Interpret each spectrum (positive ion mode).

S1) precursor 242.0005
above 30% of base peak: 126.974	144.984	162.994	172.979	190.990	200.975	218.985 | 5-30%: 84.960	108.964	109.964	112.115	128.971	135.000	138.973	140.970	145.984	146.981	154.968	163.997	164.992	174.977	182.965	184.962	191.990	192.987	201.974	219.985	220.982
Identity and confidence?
Likely inorganic or metal-containing ion. Confidence 0.80. tR 0.2 min.

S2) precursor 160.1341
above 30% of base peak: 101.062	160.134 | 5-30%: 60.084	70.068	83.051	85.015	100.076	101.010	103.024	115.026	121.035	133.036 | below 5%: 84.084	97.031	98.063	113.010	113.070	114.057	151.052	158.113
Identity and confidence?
Best ion formula, uncertain: C8H18NO2+. A better scan would help confirm this. tR 0.3 min.

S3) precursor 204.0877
above 30% of base peak: 84.046	112.077 [C6H10NO+ loss of C2H4O4]	114.056 [C5H8NO2+ loss of C3H6O3]	130.050 [C5H8NO3+ loss of C3H6O2]	140.072 [C7H10NO2+ loss of CH2O2 + H2O]	142.051 [C6H8NO3+ loss of C2H6O2]	186.076 [C8H12NO4+ loss of H2O] | 5-30%: 68.051	82.066 [C5H8N+ loss of C3H6O5]	84.081 [C5H10N+ loss of C3H4O5]	94.067	96.046 [C5H6NO+ loss of C3H8O4]	98.062 [C5H8NO+ loss of C3H6O4]	110.060 [C6H8NO+ loss of C2H6O4]	122.060 [C7H8NO+ loss of CH6O4]	128.073	158.082 [C7H12NO3+ loss of CH2O2]	168.067 [C8H10NO3+ loss of 2 H2O] | below 5%: 70.068	85.032	100.077	115.059	130.088	156.065	186.112	187.073
Identity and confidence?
[M+H]+ of C8H13NO5; best candidate, uncertain: 1-(2,3-dihydroxypropyl)-5-oxopyrrolidine-2-carboxylic acid, O=C(O)C1CCC(=O)N1CC(O)CO. Confidence 0.52. tR 0.3 min.
Structure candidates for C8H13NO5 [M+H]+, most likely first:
1-(2,3-dihydroxypropyl)-5-oxopyrrolidine-2-carboxylic acid, O=C(O)C1CCC(=O)N1CC(O)CO, p=52%
3-hydroxy-2-(4-hydroxy-2-oxopyrrolidin-1-yl)butanoic acid, CC(O)C(C(=O)O)N1CC(O)CC1=O, p=4%
O=C(O)CN1C(=O)CCC1C(O)CO (in silico), p=3%
other, p=41%

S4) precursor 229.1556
above 30% of base peak: 142.087 [C7H12NO2+ loss of C4H9NO]	229.156 [C11H21N2O3+ precursor] | 5-30%: 70.067	100.078	114.056 [C5H8NO2+ loss of C6H13NO]	124.076 [C7H10NO+ loss of C4H11NO2]	125.073	210.134 | below 5%: 96.084	114.092 [C6H12NO+ loss of C5H9NO2]	116.072	126.076	143.090	154.074	155.078	170.082 [C8H12NO3+ loss of C3H9N]
Best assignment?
[M]+ of C11H21N2O3; best candidate, uncertain: Tmap, CC(C(=O)N1CCCC1C(=O)[O-])[N+](C)(C)C. Class: Carboxylic acids and derivatives. Confidence 0.66. tR 0.3 min.
Structure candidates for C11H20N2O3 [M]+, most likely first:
Tmap, CC(C(=O)N1CCCC1C(=O)[O-])[N+](C)(C)C, p=66%
other, p=34%

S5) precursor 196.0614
above 30% of base peak: 108.046 [C6H6NO+ loss of C3H4O3]	136.040 [C7H6NO2+ loss of C2H4O2] | 5-30%: 80.052	109.049	137.044	178.051 [C9H8NO3+ loss of H2O] | below 5%: 110.061 [C6H8NO+ loss of C3H2O3]	150.056 [C8H8NO2+ loss of CH2O2]
Identity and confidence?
[M+H]+ of C9H9NO4, probably N-Acetyl Mesalazine, CC(=O)Nc1ccc(O)c(C(=O)O)c1. Confidence 0.86. tR 1.6 min.
Structure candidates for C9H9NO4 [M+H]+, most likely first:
N-Acetyl Mesalazine, CC(=O)Nc1ccc(O)c(C(=O)O)c1, p=86%
other, p=14%

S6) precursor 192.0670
above 30% of base peak: 128.051 [C9H6N+ loss of CH2O2 + H2O]	146.061 [C9H8NO+ loss of CH2O2] | 5-30%: 129.052	132.044 [C8H6NO+ loss of C2H4O2]	135.044 [C8H7O2+ loss of C2H3NO]	147.066 | below 5%: 117.057	118.064
Annotation?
[M+H]+ of C10H9NO3; best candidate, uncertain: (2-oxo-2,3-dihydro-1H-indol-3-yl)acetic acid, O=C(O)CC1C(O)=Nc2ccccc21. A better scan would help confirm this. Confidence 0.67. tR 2.5 min.
Structure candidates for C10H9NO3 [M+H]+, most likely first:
(2-oxo-2,3-dihydro-1H-indol-3-yl)acetic acid, O=C(O)CC1C(O)=Nc2ccccc21, p=67%
other, p=33%

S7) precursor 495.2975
above 30% of base peak: 495.297 [C28H39N4O4+ precursor] | 5-30%: 112.115	129.141	155.119 [C8H15N2O+]	225.093 [C15H13O2+]	350.176 [C22H24NO3+ loss of C6H15N3O]	421.212 [C25H29N2O4+ loss of C3H10N2]	452.258 [C26H34N3O4+ loss of C2H5N]	466.271 [C27H36N3O4+ loss of CH3N]	467.274	478.271 [C28H36N3O4+ loss of NH3]	479.273 | below 5%: 100.076 [C5H10NO+]	113.076	171.153	213.092 [C14H13O2+]	227.105 [C10H15N2O4+]	229.201	253.086	271.096	324.159	351.177 [C26H23O+ loss of C2H16N4O3]	368.183	369.182 [C21H25N2O4+ loss of C7H14N2]	422.210 [C24H28N3O4+ loss of C4H11N]	423.219	438.244	453.264
Annotation?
C28H39N4O4+; most likely C28H38N4O4 as [M+H]+. No structure assigned. Confidence 0.77. tR 2.8 min.
Structure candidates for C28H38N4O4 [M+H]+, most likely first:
O=C1CC2NCCCNCCCCN(CCCN1)C(=O)CCc1ccc(O)c(c1)Oc1ccc2cc1 (in silico), p=17%
other, p=83%

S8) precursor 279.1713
above 30% of base peak: 120.082 [C8H10N+ loss of C7H13NO3] | 5-30%: 86.098	103.054 [C8H7+ loss of C7H16N2O3]	121.086	222.080	223.086	235.085	263.085 | below 5%: 148.077
Annotation?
Tentatively 2-[[(2S)-2-amino-3-phenylpropanoyl]amino]hexanoic acid, CCCCC(NC(=O)C(N)Cc1ccccc1)C(=O)O or a related isomer (C15H22N2O3, [M+H]+). Confidence 0.52. tR 3.0 min.

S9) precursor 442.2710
above 30% of base peak: 206.118 [C12H16NO2+] | 5-30%: 107.050 [C7H7O+]	205.133 [C12H17N2O+]	207.121	220.135 [C13H18NO2+]	276.208 [C16H26N3O+ loss of C9H10O3]	277.192 [C16H25N2O2+ loss of C9H11NO2]	294.219 [C16H28N3O2+ loss of C9H8O2]	425.244 [C25H33N2O4+ loss of NH3]	442.271 [C25H36N3O4+ precursor] | below 5%: 72.083	149.059	223.146	278.194
Best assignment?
C25H36N3O4+; most likely C25H35N3O4 as [M+H]+. No structure assigned. Confidence 0.88. tR 3.1 min.
Structure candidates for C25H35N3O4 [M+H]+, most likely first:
NCCCCN(CCCNC(=O)CCc1ccc(O)cc1)C(=O)CCc1ccc(O)cc1 (in silico), p=11%
O=C(CCc1ccc(O)cc1)NCCCCNCCCNC(=O)CCc1ccc(O)cc1 (in silico), p=5%
other, p=84%

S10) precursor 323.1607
above 30% of base peak: 136.078	164.072 [C9H10NO2+ loss of C7H13NO3] | 5-30%: 96.082 [C6H10N+]	124.076 [C7H10NO+ loss of C9H13NO4]	165.075	182.082 [C9H12NO3+ loss of C7H11NO2]	261.100
What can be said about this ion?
Best ion formula, uncertain: C16H23N2O5+. Confidence 0.51. tR 3.2 min.

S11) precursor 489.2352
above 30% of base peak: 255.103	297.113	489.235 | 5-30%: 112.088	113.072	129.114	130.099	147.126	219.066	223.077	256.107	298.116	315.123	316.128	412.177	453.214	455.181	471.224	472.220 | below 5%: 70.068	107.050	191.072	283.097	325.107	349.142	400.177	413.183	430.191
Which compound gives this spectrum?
Tentative formulas, best first: C24H33N4O7+, score 0.26. Neutral losses: H2O to 471.224, 2 H2O to 453.214. By mass alone: 147.126 C5H15N4O+, 113.072 C5H9N2O+, 107.050 C7H7O+. tR 3.3 min.

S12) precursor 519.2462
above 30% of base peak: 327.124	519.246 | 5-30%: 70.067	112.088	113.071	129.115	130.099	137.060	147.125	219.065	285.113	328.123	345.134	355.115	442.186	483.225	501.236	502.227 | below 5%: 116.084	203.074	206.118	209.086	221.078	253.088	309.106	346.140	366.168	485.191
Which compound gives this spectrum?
Tentative formulas, best first: C25H35N4O8+, score 0.11. Neutral losses: H2O to 501.236, 2 H2O to 483.225. By mass alone: 147.125 C5H15N4O+, 113.071 C5H9N2O+. tR 3.3 min.

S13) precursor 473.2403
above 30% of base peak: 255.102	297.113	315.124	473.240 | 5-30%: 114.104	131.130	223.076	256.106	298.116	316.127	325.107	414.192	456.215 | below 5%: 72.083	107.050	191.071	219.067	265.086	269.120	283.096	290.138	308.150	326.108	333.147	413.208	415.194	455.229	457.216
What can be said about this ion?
Tentative formulas, best first: C24H33N4O6+, score 0.72. If right, neutral C24H32N4O6, [M+H]+. If C24H33N4O6+: assigned ions: 456.215 C24H30N3O6+, 455.229 C24H31N4O5+, 414.192 C23H28NO6+, 315.124 C18H19O5+, 297.113 C18H17O4+, 255.102 C16H15O3+, 223.076 C15H11O2+, 131.130 C5H15N4+, 114.104 C5H12N3+, 107.050 C7H7O+. Neutral losses: NH3 to 456.215. tR 3.4 min.

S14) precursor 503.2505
above 30% of base peak: 327.124 [C19H19O5+ loss of C6H16N4O2]	503.251 [C25H35N4O7+ precursor] | 5-30%: 114.104 [C5H12N3+]	131.130 [C5H15N4+]	137.060 [C8H9O2+]	285.113 [C17H17O4+]	328.127	345.134 [C19H21O6+ loss of C6H14N4O]	346.138	355.119 [C20H19O6+ loss of C5H16N4O]	444.202 [C24H30NO7+ loss of CH5N3]	486.226 [C25H32N3O7+ loss of NH3] | below 5%: 72.083	97.078	138.062	191.069	203.071 [C12H11O3+]	219.067	253.087 [C16H13O3+]	286.117	295.098 [C18H15O4+]	309.110 [C14H17N2O6+ loss of C11H18N2O]	333.149 [C22H21O3+ loss of C3H14N4O4]	337.111	356.123	445.208	485.241 [C25H33N4O6+ loss of H2O]	487.231
Identity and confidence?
C25H35N4O7+; most likely C25H34N4O7 as [M+H]+. No structure assigned. Confidence 0.74. tR 3.4 min.

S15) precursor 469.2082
above 30% of base peak: 114.103 [C5H12N3+]	255.102 [C16H15O3+]	295.098 [C18H15O4+ loss of C6H14N4O2]	297.113 [C18H17O4+ loss of C6H12N4O2]	315.125 [C18H19O5+ loss of C6H10N4O] | 5-30%: 72.083	107.051	123.046	131.131 [C5H15N4+]	157.110 [C6H13N4O+]	217.050 [C12H9O4+]	219.065 [C12H11O4+]	223.075 [C13H9N3O+•]	235.076 [C16H11O2+]	267.100 [C12H15N2O5+]	277.091	283.097 [C17H15O4+ loss of C7H14N4O2]	296.101	298.116	313.109 [C18H17O5+ loss of C6H12N4O]	323.090	325.108 [C19H17O5+ loss of C5H12N4O]	412.177 [C23H26NO6+ loss of CH3N3]	414.195 [C23H28NO6+ loss of CHN3]	436.189	455.230	456.215	469.207 [C24H29N4O6+ precursor]
Best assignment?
C24H29N4O6+; most likely C24H28N4O6 as [M+H]+. No structure assigned. A better scan would help confirm this. Confidence 0.76. tR 3.4 min.

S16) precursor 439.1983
above 30% of base peak: 107.051 [C7H7O+]	114.103 [C5H12N3+]	131.130 [C5H15N4+]	187.041 [C11H7O3+]	225.092 [C15H13O2+]	265.088 [C17H13O3+ loss of C6H14N4O2]	283.099 [C17H15O4+ loss of C6H12N4O]	293.083 [C18H13O4+ loss of C5H14N4O]	439.200 [C23H27N4O5+ precursor] | 5-30%: 72.083	97.077 [C5H9N2+]	98.061 [C5H8NO+]	157.109 [C6H13N4O+]	237.092 [C16H13O2+]	247.079	253.086 [C16H13O3+ loss of C7H14N4O2]	258.114 [C15H16NO3+ loss of C8H11N3O2]	263.075	266.092	267.101	285.111 [C15H15N3O3+•]	291.068 [C18H11O4+ loss of C5H16N4O]	294.085	382.167 [C22H24NO5+ loss of CH3N3]	384.183 [C22H26NO5+ loss of CHN3]	406.175	423.204	425.215
Annotation?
Tentatively NC(N)=NCCCCNC(=O)C1c2cc(C=CC(=O)O)ccc2OC1c1ccc(O)cc1 or a related isomer (C23H26N4O5, [M+H]+). Confidence 0.51. tR 3.5 min.
Structure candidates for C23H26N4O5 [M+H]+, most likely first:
N=C(N)NCCCCNC(=O)C1(Cc2ccc(O)cc2)OC(=O)C(O)=C1c1ccccc1 (in silico), p=11%
NC(N)=NCCCCNC(=O)C1c2cc(C=CC(=O)O)ccc2OC1c1ccc(O)cc1, p=7%
N=C(N)NCCCCNC(=O)C1C(=Cc2ccc(O)cc2)C(=O)OC1c1ccc(O)cc1 (in silico), p=5%
other, p=77%

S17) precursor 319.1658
above 30% of base peak: 148.076 [C9H10NO+ loss of C8H13NO3]	166.087 [C9H12NO2+ loss of C8H11NO2]	194.082 [C10H12NO3+ loss of C7H11NO] | 5-30%: 124.076 [C7H10NO+ loss of C10H13NO3]	134.060 [C8H8NO+ loss of C9H15NO3]	135.068	136.075	149.082	176.071 [C10H10NO2+ loss of C7H13NO2] | below 5%: 106.065 [C7H8N+]	167.088	258.113	259.145
What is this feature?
C17H23N2O4+; most likely C17H22N2O4 as [M+H]+. No structure assigned. Confidence 0.88. tR 3.8 min.

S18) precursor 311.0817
above 30% of base peak: 108.046 [C6H6NO+]	156.013 [C6H6NO2S+ (*S(=O)(=O)c1ccc(N)cc1)]	156.078 [C6H10N3O2+ (*Nc1cc(OC)nc(OC)n1)] | 5-30%: 92.051 [C6H6N+ (*c1ccc(N)cc1)]	141.054	154.062 [C6H8N3O2+ (*Nc1cc(OC)nc(OC)n1)]	155.070 [C8H11O3+ loss of C4H4N4OS]	157.081	173.059	218.024 [C6H8N3O4S+ (*S(=O)(=O)Nc1cc(OC)nc(OC)n1)]	230.081	245.104 [C12H13N4O2+ loss of H2O2S]	311.082 [C12H15N4O4S+ precursor] | below 5%: 127.051 [C5H7N2O2+ loss of C7H8N2O2S]	157.050
Identity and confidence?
[M+H]+ of C12H14N4O4S, probably Sulfadimethoxine, COc1cc(NS(=O)(=O)c2ccc(N)cc2)nc(OC)n1. Confidence 0.79. tR 3.8 min.
Structure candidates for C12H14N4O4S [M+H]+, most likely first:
Sulfadimethoxine, COc1cc(NS(=O)(=O)c2ccc(N)cc2)nc(OC)n1, p=79%
sulphamoprine, COc1cc(OC)nc(NS(=O)(=O)c2ccc(N)cc2)n1, p=9%
Sulfadoxine, COc1ncnc(NS(=O)(=O)c2ccc(N)cc2)c1OC, p=5%
other, p=7%

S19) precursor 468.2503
above 30% of base peak: 344.174 [C19H24N2O4+•] | 5-30%: 271.146 [C16H19N2O2+ loss of C10H15NO3]	285.161 [C17H21N2O2+ loss of C9H13NO3]	286.162	343.167 [C19H23N2O4+ loss of C7H11NO]	345.177	468.249 [C26H34N3O5+ precursor] | below 5%: 283.144
What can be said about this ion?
Best ion formula, uncertain: C26H34N3O5+. Possibly formed in the source. Confidence 0.83. tR 3.9 min.

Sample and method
Source: Homo sapiens
MS platform: impact
Treatment: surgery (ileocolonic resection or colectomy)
Clinical group: ulcerative colitis
Material: feces
Dataset: SEED Grants - IBD Fecal
